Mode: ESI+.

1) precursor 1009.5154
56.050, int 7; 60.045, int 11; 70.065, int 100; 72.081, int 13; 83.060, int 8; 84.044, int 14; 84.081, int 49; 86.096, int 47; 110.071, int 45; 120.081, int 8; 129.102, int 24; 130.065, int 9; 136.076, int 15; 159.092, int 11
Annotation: By mass alone: 86.096 C5H12N+, 84.081 C5H10N+, 70.065 C4H8N+. Retention 4.8 min.

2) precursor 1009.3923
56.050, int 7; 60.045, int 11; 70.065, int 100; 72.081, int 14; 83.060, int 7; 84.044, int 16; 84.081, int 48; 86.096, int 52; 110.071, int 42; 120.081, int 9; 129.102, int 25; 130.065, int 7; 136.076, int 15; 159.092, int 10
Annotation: By mass alone: 86.096 C5H12N+, 84.081 C5H10N+, 70.065 C4H8N+. Retention 4.8 min.

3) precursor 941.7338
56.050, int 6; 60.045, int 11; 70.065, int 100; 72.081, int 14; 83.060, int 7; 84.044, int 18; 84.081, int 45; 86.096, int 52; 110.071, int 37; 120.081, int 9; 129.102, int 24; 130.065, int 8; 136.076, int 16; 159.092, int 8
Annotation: By mass alone: 86.096 C5H12N+, 84.081 C5H10N+, 70.065 C4H8N+. Retention 4.8 min.

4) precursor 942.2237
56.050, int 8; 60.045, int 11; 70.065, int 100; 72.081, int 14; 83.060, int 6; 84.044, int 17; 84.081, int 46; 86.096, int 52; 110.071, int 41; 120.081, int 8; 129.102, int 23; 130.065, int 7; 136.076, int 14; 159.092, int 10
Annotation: By mass alone: 86.096 C5H12N+, 84.081 C5H10N+, 70.065 C4H8N+. Retention 4.9 min.

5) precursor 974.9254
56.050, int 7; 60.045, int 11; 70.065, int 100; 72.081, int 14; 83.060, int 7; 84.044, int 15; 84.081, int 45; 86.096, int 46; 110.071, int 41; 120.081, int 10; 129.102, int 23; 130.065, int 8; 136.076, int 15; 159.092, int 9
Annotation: By mass alone: 86.096 C5H12N+, 84.081 C5H10N+, 70.065 C4H8N+. Retention 4.9 min.

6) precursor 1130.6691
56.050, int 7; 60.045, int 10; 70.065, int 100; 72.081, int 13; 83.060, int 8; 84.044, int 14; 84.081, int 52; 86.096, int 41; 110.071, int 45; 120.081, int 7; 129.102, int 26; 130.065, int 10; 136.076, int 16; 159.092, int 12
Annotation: By mass alone: 110.071 C5H8N3+, 84.081 C5H10N+, 70.065 C4H8N+. Retention 4.9 min.

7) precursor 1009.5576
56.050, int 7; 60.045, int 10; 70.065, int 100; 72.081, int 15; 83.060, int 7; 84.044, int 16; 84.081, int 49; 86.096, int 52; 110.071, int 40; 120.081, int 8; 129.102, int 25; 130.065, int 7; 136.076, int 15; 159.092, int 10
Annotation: Best ion formula, uncertain: C54H86N2NaO10S2+. Another ion of the same compound would help confirm this. Retention 4.9 min.

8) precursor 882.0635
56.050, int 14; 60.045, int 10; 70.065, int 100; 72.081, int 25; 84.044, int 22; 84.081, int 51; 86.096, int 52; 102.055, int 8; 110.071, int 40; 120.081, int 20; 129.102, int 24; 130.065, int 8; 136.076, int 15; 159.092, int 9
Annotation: By mass alone: 86.096 C5H12N+, 84.081 C5H10N+, 70.065 C4H8N+. Retention 4.9 min.

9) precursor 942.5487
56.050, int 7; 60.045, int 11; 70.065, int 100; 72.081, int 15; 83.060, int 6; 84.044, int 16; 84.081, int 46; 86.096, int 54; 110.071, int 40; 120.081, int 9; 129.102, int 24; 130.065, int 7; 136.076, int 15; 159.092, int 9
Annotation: By mass alone: 86.096 C5H12N+, 84.081 C5H10N+, 70.065 C4H8N+. Retention 4.9 min.

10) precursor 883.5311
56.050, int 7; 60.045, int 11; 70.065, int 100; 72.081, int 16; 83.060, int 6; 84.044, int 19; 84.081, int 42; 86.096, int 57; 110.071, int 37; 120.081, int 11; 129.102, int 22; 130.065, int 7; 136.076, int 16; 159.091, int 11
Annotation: Best ion formula, uncertain: C50H71N6O8+. This spectrum alone may not be enough to confirm it. Retention 4.9 min.

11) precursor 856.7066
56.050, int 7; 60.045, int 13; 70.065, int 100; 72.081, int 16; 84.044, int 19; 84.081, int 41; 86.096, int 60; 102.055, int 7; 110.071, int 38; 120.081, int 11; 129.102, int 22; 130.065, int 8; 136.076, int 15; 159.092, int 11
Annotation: By mass alone: 86.096 C5H12N+, 84.081 C5H10N+, 70.065 C4H8N+. Retention 4.9 min.

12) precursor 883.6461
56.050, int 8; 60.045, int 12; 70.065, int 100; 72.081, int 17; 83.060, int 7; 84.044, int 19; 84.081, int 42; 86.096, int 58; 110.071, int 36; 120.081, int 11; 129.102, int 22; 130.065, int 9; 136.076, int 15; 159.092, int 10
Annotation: By mass alone: 86.096 C5H12N+, 84.081 C5H10N+, 70.065 C4H8N+. Retention 4.9 min.

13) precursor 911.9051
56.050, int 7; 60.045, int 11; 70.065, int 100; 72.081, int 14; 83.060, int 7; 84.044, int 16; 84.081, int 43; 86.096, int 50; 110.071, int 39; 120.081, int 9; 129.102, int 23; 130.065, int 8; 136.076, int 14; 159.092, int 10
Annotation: By mass alone: 86.096 C5H12N+, 84.081 C5H10N+, 70.065 C4H8N+. Retention 4.9 min.

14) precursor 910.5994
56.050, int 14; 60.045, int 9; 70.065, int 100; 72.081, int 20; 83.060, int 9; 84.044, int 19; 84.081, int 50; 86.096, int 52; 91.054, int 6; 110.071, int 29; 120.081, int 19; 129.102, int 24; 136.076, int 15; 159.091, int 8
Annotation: By mass alone: 86.096 C5H12N+, 84.081 C5H10N+, 70.065 C4H8N+. Retention 4.9 min.

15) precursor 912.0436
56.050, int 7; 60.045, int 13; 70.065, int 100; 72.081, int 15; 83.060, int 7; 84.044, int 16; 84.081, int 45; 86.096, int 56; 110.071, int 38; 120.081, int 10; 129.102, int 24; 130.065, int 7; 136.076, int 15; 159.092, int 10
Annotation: By mass alone: 86.096 C5H12N+, 84.081 C5H10N+, 70.065 C4H8N+. Retention 4.9 min.

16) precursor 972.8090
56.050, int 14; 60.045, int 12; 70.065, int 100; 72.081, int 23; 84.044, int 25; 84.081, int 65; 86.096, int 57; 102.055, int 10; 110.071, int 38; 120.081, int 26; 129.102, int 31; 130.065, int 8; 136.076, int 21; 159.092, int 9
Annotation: By mass alone: 86.096 C5H12N+, 84.081 C5H10N+, 70.065 C4H8N+. Retention 4.9 min.

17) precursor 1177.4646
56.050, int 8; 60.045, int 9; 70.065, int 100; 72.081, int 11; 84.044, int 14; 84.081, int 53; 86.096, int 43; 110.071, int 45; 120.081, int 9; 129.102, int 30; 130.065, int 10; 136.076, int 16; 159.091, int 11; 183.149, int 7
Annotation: By mass alone: 110.071 C5H8N3+, 84.081 C5H10N+, 70.065 C4H8N+. Retention 4.9 min.

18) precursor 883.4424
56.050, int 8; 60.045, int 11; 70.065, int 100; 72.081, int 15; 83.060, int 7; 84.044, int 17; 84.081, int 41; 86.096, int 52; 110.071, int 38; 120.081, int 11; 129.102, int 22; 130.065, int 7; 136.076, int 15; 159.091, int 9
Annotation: By mass alone: 86.096 C5H12N+, 84.081 C5H10N+, 70.065 C4H8N+. Retention 4.9 min.

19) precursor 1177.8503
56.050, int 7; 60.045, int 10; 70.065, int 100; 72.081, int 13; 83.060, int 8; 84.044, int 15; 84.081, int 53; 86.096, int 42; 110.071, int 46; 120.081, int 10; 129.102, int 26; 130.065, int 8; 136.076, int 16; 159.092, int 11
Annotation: By mass alone: 110.071 C5H8N3+, 84.081 C5H10N+, 70.065 C4H8N+. Retention 4.9 min.

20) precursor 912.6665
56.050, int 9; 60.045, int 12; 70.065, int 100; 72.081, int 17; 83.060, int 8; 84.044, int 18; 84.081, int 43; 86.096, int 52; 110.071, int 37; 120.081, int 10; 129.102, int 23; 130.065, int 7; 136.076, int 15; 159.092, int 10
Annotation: By mass alone: 86.096 C5H12N+, 84.081 C5H10N+, 70.065 C4H8N+. Retention 4.9 min.

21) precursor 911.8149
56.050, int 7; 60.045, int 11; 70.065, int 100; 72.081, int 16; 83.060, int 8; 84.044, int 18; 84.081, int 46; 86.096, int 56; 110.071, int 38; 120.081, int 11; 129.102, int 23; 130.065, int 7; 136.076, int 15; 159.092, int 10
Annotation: By mass alone: 86.096 C5H12N+, 84.081 C5H10N+, 70.065 C4H8N+. Retention 4.9 min.

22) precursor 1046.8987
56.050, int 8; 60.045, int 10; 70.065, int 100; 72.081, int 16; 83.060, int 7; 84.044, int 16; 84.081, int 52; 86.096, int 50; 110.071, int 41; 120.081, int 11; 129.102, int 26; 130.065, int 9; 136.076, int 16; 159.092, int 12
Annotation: By mass alone: 86.096 C5H12N+, 84.081 C5H10N+, 70.065 C4H8N+. Retention 4.9 min.

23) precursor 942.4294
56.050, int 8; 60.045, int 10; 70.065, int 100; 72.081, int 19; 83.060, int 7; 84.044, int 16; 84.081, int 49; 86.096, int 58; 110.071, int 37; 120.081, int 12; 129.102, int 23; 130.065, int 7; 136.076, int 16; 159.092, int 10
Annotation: By mass alone: 86.096 C5H12N+, 84.081 C5H10N+, 70.065 C4H8N+. Retention 4.9 min.

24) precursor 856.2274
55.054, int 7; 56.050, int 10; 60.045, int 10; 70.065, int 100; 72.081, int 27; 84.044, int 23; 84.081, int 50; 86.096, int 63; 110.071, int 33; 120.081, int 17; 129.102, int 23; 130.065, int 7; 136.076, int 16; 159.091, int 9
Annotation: By mass alone: 86.096 C5H12N+, 84.081 C5H10N+, 70.065 C4H8N+. Retention 4.9 min.

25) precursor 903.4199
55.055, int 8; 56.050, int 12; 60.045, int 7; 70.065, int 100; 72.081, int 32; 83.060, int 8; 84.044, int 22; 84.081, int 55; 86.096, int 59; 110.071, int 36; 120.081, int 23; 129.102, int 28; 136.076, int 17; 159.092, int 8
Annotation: By mass alone: 86.096 C5H12N+, 84.081 C5H10N+, 70.065 C4H8N+. Retention 4.9 min.

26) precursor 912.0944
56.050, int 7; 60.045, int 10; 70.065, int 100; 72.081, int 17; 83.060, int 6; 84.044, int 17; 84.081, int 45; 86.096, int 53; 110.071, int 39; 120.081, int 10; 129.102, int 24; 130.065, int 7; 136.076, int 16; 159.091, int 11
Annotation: By mass alone: 86.096 C5H12N+, 84.081 C5H10N+, 70.065 C4H8N+. Retention 4.9 min.

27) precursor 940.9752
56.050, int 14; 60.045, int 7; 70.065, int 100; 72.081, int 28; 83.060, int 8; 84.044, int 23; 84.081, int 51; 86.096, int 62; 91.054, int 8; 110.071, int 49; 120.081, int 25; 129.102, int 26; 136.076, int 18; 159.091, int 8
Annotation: By mass alone: 86.096 C5H12N+, 84.081 C5H10N+, 70.065 C4H8N+. Retention 4.9 min.

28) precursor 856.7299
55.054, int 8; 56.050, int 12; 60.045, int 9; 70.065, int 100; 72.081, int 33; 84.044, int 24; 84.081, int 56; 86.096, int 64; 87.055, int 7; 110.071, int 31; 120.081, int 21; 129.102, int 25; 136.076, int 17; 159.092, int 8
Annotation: By mass alone: 86.096 C5H12N+, 84.081 C5H10N+, 70.065 C4H8N+. Retention 4.9 min.

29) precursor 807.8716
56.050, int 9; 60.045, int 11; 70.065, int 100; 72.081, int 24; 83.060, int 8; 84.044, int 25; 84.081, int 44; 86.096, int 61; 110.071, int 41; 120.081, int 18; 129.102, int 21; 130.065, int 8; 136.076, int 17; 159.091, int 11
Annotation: By mass alone: 86.096 C5H12N+, 84.081 C5H10N+, 70.065 C4H8N+. Retention 4.9 min.

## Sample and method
Source: Mus musculus
Instrument: Q Exactive
Preparation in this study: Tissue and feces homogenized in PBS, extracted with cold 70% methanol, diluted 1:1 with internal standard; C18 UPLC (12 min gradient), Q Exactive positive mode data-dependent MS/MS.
Sample metadata: extract: 70% methanol; genotype: Baat knockout; material: cecum
Project: BAAT knockout mouse metabolome
Accession: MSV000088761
